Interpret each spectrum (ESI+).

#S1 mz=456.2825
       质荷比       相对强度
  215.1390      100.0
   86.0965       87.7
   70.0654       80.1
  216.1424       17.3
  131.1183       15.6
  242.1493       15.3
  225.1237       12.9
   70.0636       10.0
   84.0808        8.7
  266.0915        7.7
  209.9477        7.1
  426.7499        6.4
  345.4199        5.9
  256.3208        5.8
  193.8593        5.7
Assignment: Best ion formula, uncertain: C21H38N5O6+. Estimated probability 0.76. Elutes at 123 s.
Peaks:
242.1493 C11H20N3O3+
225.1237 C11H17N2O3+
215.1390 C10H19N2O3+
131.1183 C6H15N2O+
86.0965 C5H12N+
84.0808 C5H10N+
70.0654 C4H8N+

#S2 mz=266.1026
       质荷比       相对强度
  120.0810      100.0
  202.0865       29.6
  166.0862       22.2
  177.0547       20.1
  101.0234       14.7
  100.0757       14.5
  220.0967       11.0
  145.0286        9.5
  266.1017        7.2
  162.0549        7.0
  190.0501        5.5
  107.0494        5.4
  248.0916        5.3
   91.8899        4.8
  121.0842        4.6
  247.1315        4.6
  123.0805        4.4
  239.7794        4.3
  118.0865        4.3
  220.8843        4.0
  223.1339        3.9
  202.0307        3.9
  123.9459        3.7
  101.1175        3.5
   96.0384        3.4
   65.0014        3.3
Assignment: Likely N-succinyl-phenylalanine, O=C(O)CCC(=O)NC(Cc1ccccc1)C(=O)O (C13H15NO5, [M+H]+). Likely class: Carboxylic acids and derivatives. Estimated probability 0.71. Elutes at 163 s.
Peaks:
266.1017 precursor
248.0916 C13H14NO4+
220.0967 C12H14NO3+
202.0865 C12H12NO2+
190.0501 C10H8NO3+
177.0547 C10H9O3+
166.0862 C9H12NO2+ (*NC(Cc1ccccc1)C(=O)O)
162.0549 C9H8NO2+
145.0286 C9H5O2+
123.0805 C8H11O+
120.0810 C8H10N+ phenylalanine immonium
118.0865 C5H12NO2+
107.0494 C7H7O+
101.0234 C4H5O3+ (*C(=O)CCC(=O)O)
100.0757 C5H10NO+
Structure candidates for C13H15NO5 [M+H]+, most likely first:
N-succinyl-phenylalanine, O=C(O)CCC(=O)NC(Cc1ccccc1)C(=O)O: 0.71
other: 0.29

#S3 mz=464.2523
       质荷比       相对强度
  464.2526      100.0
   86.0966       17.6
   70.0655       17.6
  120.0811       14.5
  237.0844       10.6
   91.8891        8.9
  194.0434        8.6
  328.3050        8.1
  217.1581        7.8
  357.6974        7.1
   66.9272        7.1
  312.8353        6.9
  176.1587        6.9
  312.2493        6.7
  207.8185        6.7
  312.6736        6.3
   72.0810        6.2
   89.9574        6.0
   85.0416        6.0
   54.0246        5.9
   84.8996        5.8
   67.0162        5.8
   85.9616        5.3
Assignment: Composition C25H35N3NaO4+; not identified further. Another ion of the same compound would help confirm this. Elutes at 158 s.

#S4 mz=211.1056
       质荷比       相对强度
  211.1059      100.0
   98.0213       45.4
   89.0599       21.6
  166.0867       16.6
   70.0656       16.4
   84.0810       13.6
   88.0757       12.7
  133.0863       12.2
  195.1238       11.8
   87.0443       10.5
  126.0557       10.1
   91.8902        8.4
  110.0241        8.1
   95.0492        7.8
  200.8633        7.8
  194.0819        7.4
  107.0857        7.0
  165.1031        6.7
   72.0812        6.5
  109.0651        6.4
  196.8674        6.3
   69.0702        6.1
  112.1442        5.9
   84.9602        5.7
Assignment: Likely formula C8H16N2O3 ([M+Na]+, ion C8H16N2NaO3+). Likely class: Carboxylic acids and derivatives. Another ion of the same compound would help confirm this. Estimated probability 0.88. Elutes at 33 s.
Peaks:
211.1059 precursor
133.0863 C6H13O3+
126.0557 C6H8NO2+
110.0241 C5H4NO2+
109.0651 C7H9O+
107.0857 C8H11+
98.0213 C2H5NNaO2+
95.0492 C6H7O+
89.0599 C4H9O2+
88.0757 C4H10NO+
87.0443 C4H7O2+
84.0810 C5H10N+
72.0812 C4H10N+
70.0656 C4H8N+
69.0702 C5H9+

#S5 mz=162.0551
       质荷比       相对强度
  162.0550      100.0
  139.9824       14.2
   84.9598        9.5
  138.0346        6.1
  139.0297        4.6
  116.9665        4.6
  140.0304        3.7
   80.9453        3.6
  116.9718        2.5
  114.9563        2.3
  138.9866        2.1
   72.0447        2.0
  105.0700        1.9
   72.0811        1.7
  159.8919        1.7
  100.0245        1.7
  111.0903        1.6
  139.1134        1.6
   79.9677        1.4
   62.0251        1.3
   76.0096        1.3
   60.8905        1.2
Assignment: Best ion formula, uncertain: C9H8NO2+. Elutes at 142 s.

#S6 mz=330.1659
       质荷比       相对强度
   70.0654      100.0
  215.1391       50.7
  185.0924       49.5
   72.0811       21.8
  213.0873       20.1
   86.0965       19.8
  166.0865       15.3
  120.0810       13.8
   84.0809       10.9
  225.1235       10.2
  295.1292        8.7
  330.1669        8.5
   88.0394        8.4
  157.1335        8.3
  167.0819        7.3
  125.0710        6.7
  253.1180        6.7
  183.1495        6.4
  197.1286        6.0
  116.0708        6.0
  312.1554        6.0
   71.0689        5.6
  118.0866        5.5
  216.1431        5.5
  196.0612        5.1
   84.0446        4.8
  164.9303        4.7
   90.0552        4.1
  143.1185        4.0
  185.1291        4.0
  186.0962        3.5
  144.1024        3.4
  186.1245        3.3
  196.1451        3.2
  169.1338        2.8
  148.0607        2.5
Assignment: Tentatively Asp-Pro-Val, CC(C)C(NC(=O)C1CCCN1C(=O)C(N)CC(=O)O)C(=O)O or a related isomer (C14H23N3O6, [M+H]+). Likely class: Carboxylic acids and derivatives. Estimated probability 0.65. Elutes at 32 s.
Peaks:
330.1669 precursor
312.1554 C14H22N3O5+
295.1292 C14H19N2O5+
253.1180 C12H17N2O4+
225.1235 C11H17N2O3+
215.1391 C10H19N2O3+
213.0873 C9H13N2O4+
197.1286 C10H17N2O2+
196.0612 C9H10NO4+
185.0924 C8H13N2O3+
183.1495 C10H19N2O+
167.0819 C8H11N2O2+
166.0865 C9H12NO2+
157.1335 C8H17N2O+
125.0710 C6H9N2O+
120.0810 C8H10N+
118.0866 C5H12NO2+
116.0708 C5H10NO2+
90.0552 C3H8NO2+
88.0394 C3H6NO2+
86.0965 C5H12N+
84.0809 C5H10N+
84.0446 C4H6NO+
72.0811 C4H10N+
70.0654 C4H8N+
Structure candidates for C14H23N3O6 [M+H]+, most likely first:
Asp-Pro-Val, CC(C)C(NC(=O)C1CCCN1C(=O)C(N)CC(=O)O)C(=O)O: 0.65
other: 0.35

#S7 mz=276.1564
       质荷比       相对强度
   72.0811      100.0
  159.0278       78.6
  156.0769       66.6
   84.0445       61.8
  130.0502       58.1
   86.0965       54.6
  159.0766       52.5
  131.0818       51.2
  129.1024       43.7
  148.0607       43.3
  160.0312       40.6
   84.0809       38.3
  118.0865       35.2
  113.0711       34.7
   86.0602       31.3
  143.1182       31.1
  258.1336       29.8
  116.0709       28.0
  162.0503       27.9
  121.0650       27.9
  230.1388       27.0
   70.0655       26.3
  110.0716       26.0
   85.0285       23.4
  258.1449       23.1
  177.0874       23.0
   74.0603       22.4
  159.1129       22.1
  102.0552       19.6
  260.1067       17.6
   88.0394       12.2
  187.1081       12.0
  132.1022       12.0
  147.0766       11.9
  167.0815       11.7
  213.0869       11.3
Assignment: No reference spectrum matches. No confident formula. Fragments with one fitting formula: 159.1129 C7H15N2O2+, 159.0766 C6H11N2O3+, 156.0769 C6H10N3O2+, 148.0607 C5H10NO4+, 147.0766 C5H11N2O3+, 143.1182 C7H15N2O+, 132.1022 C6H14NO2+, 131.0818 C5H11N2O2+, 130.0502 C5H8NO3+, 129.1024 C6H13N2O+, 121.0650 C8H9O+, 118.0865 C5H12NO2+, 116.0709 C5H10NO2+, 113.0711 C5H9N2O+, 110.0716 C5H8N3+, 102.0552 C4H8NO2+, 88.0394 C3H6NO2+, 86.0965 C5H12N+, 86.0602 C4H8NO+, 85.0285 C4H5O2+, 84.0809 C5H10N+, 84.0445 C4H6NO+, 74.0603 C3H8NO+, 72.0811 C4H10N+, 70.0655 C4H8N+. Elutes at 22 s.

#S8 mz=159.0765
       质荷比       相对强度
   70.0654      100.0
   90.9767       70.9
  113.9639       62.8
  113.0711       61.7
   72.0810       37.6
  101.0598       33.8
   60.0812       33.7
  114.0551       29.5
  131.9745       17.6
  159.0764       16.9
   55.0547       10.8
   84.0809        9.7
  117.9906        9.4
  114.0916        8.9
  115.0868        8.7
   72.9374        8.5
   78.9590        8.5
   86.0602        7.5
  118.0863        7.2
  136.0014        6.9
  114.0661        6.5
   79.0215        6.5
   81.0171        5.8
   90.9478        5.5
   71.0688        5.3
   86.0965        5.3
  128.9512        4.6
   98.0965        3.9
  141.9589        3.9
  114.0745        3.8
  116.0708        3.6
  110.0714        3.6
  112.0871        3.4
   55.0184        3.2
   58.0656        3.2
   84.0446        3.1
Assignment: Likely formula C6H10N2O3 ([M+H]+, ion C6H11N2O3+). Likely class: Carboxylic acids and derivatives. Estimated probability 0.88. Elutes at 17 s.
Peaks:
159.0764 precursor
115.0868 C5H11N2O+
114.0551 C5H8NO2+
113.0711 C5H9N2O+
101.0598 C5H9O2+
86.0602 C4H8NO+
84.0809 C5H10N+
72.0810 C4H10N+
70.0654 C4H8N+
60.0812 C3H10N+
55.0547 C4H7+

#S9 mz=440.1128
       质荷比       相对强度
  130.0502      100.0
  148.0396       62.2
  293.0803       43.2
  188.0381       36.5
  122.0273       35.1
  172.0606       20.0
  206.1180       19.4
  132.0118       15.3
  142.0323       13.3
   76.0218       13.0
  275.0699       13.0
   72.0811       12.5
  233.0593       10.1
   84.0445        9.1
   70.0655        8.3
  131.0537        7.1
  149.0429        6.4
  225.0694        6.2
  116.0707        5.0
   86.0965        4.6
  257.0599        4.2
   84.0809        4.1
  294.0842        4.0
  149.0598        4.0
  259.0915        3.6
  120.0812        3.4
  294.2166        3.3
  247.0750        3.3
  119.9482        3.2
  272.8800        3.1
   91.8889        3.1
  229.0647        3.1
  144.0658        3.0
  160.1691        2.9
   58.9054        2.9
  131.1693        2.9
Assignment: Likely formula C18H21N3O8S ([M+H]+, ion C18H22N3O8S+). Likely class: Carboxylic acids and derivatives. Estimated probability 0.77. Elutes at 160 s.
Peaks:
293.0803 C10H17N2O6S+
275.0699 C10H15N2O5S+
257.0599 C10H13N2O4S+
206.1180 C12H16NO2+
188.0381 C7H10NO3S+
172.0606 C7H10NO4+
148.0396 C8H6NO2+
142.0323 C6H8NOS+
132.0118 C4H6NO2S+
130.0502 C5H8NO3+
122.0273 C3H8NO2S+
116.0707 C5H10NO2+
86.0965 C5H12N+
84.0809 C5H10N+
84.0445 C4H6NO+
76.0218 C2H6NS+
72.0811 C4H10N+
70.0655 C4H8N+
Structure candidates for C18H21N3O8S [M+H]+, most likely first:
CC(=O)NC(CCC(=O)NC(CSC(=O)c1ccccc1NC=O)C(=O)O)C(=O)O (in silico): 0.12
other: 0.88

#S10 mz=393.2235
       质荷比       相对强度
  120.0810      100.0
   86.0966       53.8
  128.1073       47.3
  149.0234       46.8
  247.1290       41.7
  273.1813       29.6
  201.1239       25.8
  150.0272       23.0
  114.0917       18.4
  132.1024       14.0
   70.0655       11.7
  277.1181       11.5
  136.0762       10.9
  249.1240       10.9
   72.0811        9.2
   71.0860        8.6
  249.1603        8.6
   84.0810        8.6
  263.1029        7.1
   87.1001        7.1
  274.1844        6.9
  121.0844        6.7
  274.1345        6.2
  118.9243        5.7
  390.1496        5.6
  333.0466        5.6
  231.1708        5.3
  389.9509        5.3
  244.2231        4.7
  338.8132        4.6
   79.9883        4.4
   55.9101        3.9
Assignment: Best ion formula, uncertain: C17H33N2O8+. Another ion of the same compound would help confirm this. Estimated probability 0.52. Elutes at 156 s.
Peaks:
277.1181 C14H17N2O4+
273.1813 C13H25N2O4+
249.1603 C14H21N2O2+
247.1290 C10H19N2O5+
231.1708 C11H23N2O3+
201.1239 C9H17N2O3+
149.0234 C8H5O3+
136.0762 C8H10NO+
132.1024 C6H14NO2+
128.1073 C7H14NO+
120.0810 C8H10N+
114.0917 C6H12NO+
86.0966 C5H12N+
84.0810 C5H10N+
72.0811 C4H10N+
71.0860 C5H11+
70.0655 C4H8N+

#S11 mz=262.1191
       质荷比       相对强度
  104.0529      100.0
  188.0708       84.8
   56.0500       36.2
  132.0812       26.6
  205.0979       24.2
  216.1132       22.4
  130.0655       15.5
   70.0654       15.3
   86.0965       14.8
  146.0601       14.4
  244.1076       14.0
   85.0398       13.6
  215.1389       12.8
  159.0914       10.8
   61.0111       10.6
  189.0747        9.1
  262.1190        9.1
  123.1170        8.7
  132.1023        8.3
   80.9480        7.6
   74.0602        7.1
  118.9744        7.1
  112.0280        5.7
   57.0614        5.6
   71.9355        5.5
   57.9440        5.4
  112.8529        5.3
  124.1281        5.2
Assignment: Composition C13H16N3O3+; not identified further. Likely class: Carboxylic acids and derivatives. Estimated probability 0.99. Elutes at 112 s.
Peaks:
262.1190 precursor
244.1076 C13H14N3O2+
216.1132 C12H14N3O+
205.0979 C11H13N2O2+
188.0708 C11H10NO2+
159.0914 C10H11N2+
146.0601 C9H8NO+
132.0812 C9H10N+
130.0655 C9H8N+
86.0965 C5H12N+
85.0398 C3H5N2O+
74.0602 C3H8NO+
70.0654 C4H8N+
56.0500 C3H6N+

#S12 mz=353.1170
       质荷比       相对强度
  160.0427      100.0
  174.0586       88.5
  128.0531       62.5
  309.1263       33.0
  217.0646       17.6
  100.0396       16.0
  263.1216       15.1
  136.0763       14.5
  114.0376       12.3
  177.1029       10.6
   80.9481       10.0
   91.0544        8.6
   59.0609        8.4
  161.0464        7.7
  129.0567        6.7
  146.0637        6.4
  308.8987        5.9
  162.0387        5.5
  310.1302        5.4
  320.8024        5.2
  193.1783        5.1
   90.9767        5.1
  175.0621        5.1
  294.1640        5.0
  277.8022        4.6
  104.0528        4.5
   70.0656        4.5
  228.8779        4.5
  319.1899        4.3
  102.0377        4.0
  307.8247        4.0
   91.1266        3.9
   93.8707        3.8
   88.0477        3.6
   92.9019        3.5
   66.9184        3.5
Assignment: [M+H]+ of C16H20N2O5S; best candidate, uncertain: Benzylpenicilloic acid, CC1(C)SC(C(NC(=O)Cc2ccccc2)C(=O)O)NC1C(=O)O. Likely class: Carboxylic acids and derivatives. Estimated probability 0.67. Elutes at 173 s.
Peaks:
309.1263 C15H21N2O3S+
263.1216 C14H19N2OS+
217.0646 C8H13N2O3S+
177.1029 C10H13N2O+
174.0586 C7H12NO2S+
160.0427 C6H10NO2S+
146.0637 C6H12NOS+
136.0763 C8H10NO+
128.0531 C6H10NS+
114.0376 C5H8NS+
104.0528 C4H10NS+
102.0377 C4H8NS+
100.0396 C4H6NO2+
91.0544 C7H7+
70.0656 C4H8N+
59.0609 C2H7N2+
Structure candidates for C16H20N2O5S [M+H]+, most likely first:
Benzylpenicilloic acid, CC1(C)SC(C(NC(=O)Cc2ccccc2)C(=O)O)NC1C(=O)O: 0.67
CC1(C)C(C(=O)O)N2C(=O)C(NC(=O)Cc3ccccc3)C2[SH]1O: 0.07
other: 0.26

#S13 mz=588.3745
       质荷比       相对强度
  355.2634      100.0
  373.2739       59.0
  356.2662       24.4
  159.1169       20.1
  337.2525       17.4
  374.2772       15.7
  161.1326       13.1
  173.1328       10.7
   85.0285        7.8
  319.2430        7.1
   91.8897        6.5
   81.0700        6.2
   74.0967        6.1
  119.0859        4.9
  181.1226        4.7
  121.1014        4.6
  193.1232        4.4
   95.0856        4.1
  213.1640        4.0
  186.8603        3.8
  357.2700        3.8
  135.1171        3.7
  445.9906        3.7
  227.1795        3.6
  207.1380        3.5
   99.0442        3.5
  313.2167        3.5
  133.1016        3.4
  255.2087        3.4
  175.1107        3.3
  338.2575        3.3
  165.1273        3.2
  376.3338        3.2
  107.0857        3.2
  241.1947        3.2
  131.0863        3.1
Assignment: Likely formula C30H50O10 ([M+NH4]+, ion C30H54NO10+). Much of the strong signal is not assigned to this ion. Elutes at 219 s.

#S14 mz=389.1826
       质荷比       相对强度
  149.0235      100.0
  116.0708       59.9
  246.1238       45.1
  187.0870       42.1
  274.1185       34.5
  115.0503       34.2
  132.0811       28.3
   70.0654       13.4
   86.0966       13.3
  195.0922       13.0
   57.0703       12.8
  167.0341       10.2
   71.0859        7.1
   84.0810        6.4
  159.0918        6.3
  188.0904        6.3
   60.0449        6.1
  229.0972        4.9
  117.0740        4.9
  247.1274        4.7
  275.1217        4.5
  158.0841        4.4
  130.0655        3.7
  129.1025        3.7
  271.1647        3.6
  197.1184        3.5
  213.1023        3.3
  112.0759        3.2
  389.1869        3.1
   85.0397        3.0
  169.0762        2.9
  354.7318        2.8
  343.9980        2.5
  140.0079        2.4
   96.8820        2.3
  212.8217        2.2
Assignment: Likely NC(CO)C(=O)NC(Cc1c[nH]c2ccccc12)C(=O)N1CCCC1C(=O)O or a close isomer (C19H24N4O5, [M+H]+). Likely class: Carboxylic acids and derivatives. Estimated probability 0.72. Elutes at 148 s.
Peaks:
389.1869 precursor
274.1185 C14H16N3O3+
246.1238 C13H16N3O2+
229.0972 C13H13N2O2+
195.0922 C13H11N2+
187.0870 C11H11N2O+
167.0341 C8H7O4+
159.0918 C10H11N2+
149.0235 C8H5O3+
132.0811 C9H10N+
116.0708 C5H10NO2+
115.0503 C4H7N2O2+
86.0966 C5H12N+
84.0810 C5H10N+
71.0859 C5H11+
70.0654 C4H8N+
60.0449 C2H6NO+
57.0703 C4H9+
Structure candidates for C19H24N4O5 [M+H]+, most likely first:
NC(CO)C(=O)NC(Cc1c[nH]c2ccccc12)C(=O)N1CCCC1C(=O)O: 0.72
other: 0.28

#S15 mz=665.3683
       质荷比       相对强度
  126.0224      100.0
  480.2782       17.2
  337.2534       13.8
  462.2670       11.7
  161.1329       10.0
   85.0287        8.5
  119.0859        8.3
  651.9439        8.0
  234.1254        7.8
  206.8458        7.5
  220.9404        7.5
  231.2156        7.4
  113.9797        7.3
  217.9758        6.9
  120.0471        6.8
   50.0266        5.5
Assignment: Likely formula C31H53NO11S ([M+NH4]+, ion C31H57N2O11S+). Likely class: Steroids and steroid derivatives. A better scan would help confirm this. Estimated probability 0.77. Elutes at 196 s.
Peaks:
217.9758 C6H4NO6S+
161.1329 C12H17+
126.0224 C2H8NO3S+
120.0471 C4H10NOS+
119.0859 C9H11+
85.0287 C4H5O2+

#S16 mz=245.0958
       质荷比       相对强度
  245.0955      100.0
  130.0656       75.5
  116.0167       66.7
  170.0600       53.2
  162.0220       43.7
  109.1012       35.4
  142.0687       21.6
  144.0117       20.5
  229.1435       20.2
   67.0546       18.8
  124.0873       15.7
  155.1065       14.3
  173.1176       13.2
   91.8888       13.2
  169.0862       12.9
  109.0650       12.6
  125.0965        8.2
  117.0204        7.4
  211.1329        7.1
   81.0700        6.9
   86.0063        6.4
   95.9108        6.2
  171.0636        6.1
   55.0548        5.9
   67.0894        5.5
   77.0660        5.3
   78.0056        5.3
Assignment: Likely formula C10H16N2O3S ([M+H]+, ion C10H17N2O3S+). Likely class: Carboxylic acids and derivatives. A better scan would help confirm this. Estimated probability 0.81. Elutes at 178 s.
Peaks:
245.0955 precursor
173.1176 C9H17O3+
169.0862 C9H13O3+
162.0220 C5H8NO3S+
155.1065 C9H15O2+
144.0117 C5H6NO2S+
142.0687 C7H12NS+
130.0656 C9H8N+
125.0965 C8H13O+
116.0167 C4H6NOS+
109.1012 C8H13+
109.0650 C7H9O+
86.0063 C3H4NS+
81.0700 C6H9+
67.0546 C5H7+
55.0548 C4H7+

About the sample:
Organism: Mus musculus
Instrument: Q Exactive
Material: feces
Project: Mono-Colonized GF Reporter Mice
